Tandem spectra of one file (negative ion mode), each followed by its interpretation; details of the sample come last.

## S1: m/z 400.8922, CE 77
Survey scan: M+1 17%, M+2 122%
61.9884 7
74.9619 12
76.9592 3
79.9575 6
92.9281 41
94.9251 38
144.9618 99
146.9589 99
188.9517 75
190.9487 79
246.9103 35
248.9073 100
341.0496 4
Likely inorganic or metal-containing ion. (p = 0.80). Retention time: 1.5 min.

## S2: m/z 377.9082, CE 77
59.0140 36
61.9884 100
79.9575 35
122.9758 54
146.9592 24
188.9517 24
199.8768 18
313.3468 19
Likely inorganic or metal-containing ion. A better scan would help confirm this. (p = 0.78). Retention time: 1.5 min.

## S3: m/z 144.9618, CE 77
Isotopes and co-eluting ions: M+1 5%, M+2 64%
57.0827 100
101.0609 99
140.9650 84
Ion formula probably C6H3Cl2-. Possibly formed in the source. Retention time: 1.5 min.

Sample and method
Source: Mus musculus
Instrument: Thermo orbitrap exploris 240
Treatment: unlabeled BCAA
Material: differentiated brown adipocytes
Genotype: control (empty vector)
This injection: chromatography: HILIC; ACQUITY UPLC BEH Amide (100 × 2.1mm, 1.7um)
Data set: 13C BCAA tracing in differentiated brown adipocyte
